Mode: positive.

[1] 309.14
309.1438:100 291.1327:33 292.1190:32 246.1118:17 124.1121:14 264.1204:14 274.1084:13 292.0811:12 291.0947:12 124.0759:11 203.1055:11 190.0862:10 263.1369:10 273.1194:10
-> Fragments with one fitting formula: 124.1121 C8H14N+. No confident formula. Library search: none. RT = 172 s

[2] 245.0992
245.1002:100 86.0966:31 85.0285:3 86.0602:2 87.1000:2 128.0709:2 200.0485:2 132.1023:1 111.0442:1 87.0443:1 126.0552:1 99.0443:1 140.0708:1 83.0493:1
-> Fragments with one fitting formula: 86.0966 C5H12N+, 86.0602 C4H8NO+. No confident formula. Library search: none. RT = 173 s

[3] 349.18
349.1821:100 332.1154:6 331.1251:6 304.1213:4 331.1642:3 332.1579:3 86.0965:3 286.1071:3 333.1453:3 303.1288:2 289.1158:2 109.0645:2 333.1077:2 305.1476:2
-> Fragments with one fitting formula: 86.0965 C5H12N+. No confident formula. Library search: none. RT = 173 s

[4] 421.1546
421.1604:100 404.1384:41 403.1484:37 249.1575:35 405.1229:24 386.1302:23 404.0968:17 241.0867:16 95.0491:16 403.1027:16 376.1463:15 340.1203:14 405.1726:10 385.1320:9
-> No confident formula. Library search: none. RT = 174 s

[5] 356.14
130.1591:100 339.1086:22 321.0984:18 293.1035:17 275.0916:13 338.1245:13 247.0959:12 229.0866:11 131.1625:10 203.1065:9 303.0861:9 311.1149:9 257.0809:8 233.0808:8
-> Reads as metal adduct ion. Confidence 0.58. RT = 174 s

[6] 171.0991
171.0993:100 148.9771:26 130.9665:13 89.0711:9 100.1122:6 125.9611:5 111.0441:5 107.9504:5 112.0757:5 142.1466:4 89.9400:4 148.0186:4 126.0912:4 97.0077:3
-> No confident formula. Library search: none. RT = 175 s

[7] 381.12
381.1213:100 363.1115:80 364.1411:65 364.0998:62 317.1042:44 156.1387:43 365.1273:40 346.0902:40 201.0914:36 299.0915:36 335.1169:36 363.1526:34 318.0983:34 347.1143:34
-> No confident formula. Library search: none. RT = 177 s

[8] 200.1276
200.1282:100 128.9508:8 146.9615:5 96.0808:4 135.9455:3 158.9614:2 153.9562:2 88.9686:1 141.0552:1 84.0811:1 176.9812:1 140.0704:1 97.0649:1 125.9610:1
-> Fragments with one fitting formula: 96.0808 C6H10N+, 84.0811 C5H10N+. No confident formula. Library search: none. RT = 177 s

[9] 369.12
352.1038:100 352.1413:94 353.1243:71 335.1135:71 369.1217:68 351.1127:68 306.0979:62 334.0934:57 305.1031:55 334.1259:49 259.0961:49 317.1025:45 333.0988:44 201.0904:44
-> Reads as metal adduct ion. Confidence 0.52. RT = 178 s

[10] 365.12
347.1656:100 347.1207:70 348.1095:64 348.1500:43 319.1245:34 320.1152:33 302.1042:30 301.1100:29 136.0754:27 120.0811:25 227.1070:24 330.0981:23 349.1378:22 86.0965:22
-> Fragments with one fitting formula: 120.0811 C8H10N+, 86.0965 C5H12N+. No confident formula. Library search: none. RT = 180 s

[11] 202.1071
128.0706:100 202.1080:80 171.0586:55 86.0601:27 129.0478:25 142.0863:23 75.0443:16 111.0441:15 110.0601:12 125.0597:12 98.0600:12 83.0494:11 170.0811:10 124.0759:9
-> Fragments with one fitting formula: 86.0601 C4H8NO+, 75.0443 C3H7O2+. No confident formula. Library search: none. RT = 180 s

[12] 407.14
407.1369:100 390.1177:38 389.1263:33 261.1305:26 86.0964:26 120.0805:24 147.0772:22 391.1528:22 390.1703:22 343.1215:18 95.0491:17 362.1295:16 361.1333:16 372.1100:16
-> Fragments with one fitting formula: 86.0964 C5H12N+. No confident formula. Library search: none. RT = 181 s

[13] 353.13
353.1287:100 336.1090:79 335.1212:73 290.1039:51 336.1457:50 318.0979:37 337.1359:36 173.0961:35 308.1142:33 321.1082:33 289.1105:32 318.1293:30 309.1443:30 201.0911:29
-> No confident formula. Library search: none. RT = 183 s

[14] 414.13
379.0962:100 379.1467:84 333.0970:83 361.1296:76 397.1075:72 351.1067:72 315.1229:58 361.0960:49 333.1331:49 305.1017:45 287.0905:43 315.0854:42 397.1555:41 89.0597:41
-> Fragments with one fitting formula: 89.0597 C4H9O2+. No confident formula. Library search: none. RT = 183 s

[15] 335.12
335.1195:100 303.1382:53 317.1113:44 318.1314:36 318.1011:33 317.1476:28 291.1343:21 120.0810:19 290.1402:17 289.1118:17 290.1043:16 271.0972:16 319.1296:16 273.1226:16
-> Fragments with one fitting formula: 120.0810 C8H10N+. No confident formula. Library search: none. RT = 184 s

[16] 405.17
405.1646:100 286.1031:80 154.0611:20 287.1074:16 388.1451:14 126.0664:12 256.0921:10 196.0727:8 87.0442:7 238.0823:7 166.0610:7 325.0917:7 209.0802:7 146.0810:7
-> Fragments with one fitting formula: 146.0810 C6H12NO3+, 87.0442 C4H7O2+. No confident formula. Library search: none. RT = 184 s

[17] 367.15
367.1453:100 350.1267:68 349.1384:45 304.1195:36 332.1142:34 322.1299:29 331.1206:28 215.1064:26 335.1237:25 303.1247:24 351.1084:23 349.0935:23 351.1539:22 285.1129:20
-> No confident formula. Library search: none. RT = 186 s

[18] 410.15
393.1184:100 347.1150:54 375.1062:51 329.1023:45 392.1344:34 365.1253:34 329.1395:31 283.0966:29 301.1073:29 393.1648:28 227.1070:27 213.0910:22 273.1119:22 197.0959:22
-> Reads as metal adduct ion. Confidence 0.67. RT = 186 s

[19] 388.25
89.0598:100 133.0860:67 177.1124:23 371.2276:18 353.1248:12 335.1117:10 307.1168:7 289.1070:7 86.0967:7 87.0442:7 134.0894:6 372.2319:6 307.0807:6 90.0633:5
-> Fragments with one fitting formula: 89.0598 C4H9O2+, 87.0442 C4H7O2+, 86.0967 C5H12N+. No confident formula. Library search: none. RT = 187 s

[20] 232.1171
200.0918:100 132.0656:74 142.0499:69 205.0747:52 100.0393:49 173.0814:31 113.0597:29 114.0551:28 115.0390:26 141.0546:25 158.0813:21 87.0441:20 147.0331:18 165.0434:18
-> Fragments with one fitting formula: 142.0499 C6H8NO3+, 132.0656 C5H10NO3+, 115.0390 C5H7O3+, 114.0551 C5H8NO2+, 100.0393 C4H6NO2+, 87.0441 C4H7O2+. No confident formula. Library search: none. RT = 187 s

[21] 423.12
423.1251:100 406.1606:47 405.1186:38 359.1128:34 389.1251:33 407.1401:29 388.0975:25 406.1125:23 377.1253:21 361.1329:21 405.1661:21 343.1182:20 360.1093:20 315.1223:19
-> No confident formula. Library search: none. RT = 187 s

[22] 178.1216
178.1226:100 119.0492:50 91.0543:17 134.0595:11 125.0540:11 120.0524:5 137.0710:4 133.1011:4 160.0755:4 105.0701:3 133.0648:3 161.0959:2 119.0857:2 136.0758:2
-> Fragments with one fitting formula: 133.1011 C10H13+, 105.0701 C8H9+, 91.0543 C7H7+. No confident formula. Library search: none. RT = 188 s

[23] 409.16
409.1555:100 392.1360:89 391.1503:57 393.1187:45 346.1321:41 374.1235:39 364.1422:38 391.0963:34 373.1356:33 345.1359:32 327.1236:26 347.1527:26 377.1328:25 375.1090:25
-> No confident formula. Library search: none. RT = 188 s

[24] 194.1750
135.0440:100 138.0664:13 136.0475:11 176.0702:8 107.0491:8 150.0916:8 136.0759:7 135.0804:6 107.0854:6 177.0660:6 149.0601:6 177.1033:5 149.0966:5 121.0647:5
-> No confident formula. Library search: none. RT = 189 s

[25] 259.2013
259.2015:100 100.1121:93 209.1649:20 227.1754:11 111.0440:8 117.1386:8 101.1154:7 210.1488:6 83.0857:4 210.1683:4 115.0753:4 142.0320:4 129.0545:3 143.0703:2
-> Fragments with one fitting formula: 117.1386 C6H17N2+, 100.1121 C6H14N+. No confident formula. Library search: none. RT = 189 s

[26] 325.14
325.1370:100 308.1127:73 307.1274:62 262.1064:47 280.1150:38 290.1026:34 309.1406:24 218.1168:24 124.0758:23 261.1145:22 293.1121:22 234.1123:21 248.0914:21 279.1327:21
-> No confident formula. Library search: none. RT = 189 s

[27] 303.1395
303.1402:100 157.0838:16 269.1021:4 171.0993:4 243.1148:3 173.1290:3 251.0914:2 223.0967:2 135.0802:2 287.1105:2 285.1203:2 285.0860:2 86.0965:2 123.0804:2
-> Fragments with one fitting formula: 86.0965 C5H12N+. No confident formula. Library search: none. RT = 189 s

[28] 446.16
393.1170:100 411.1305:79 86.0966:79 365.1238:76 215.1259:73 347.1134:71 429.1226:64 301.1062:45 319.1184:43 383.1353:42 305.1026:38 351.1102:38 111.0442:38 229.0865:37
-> Fragments with one fitting formula: 86.0966 C5H12N+. No confident formula. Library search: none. RT = 190 s

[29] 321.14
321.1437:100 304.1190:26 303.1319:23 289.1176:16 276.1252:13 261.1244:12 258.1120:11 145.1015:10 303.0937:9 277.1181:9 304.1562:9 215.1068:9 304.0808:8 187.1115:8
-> No confident formula. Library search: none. RT = 190 s

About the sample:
Source given for the study: environmental samples
Acquired on: Q Exactive
Preparation in this study: Seawater extracted on PPL solid-phase cartridges, eluted with methanol; LC-MS/MS in positive mode on a Q Exactive.
Study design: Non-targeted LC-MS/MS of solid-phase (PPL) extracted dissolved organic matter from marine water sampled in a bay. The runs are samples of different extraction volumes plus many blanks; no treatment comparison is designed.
Method: positive mode
Material: seawater dissolved organic matter
Extract: PPL solid-phase extraction
Project: Marine DOM Hawaii K-Bay Survey
Tags: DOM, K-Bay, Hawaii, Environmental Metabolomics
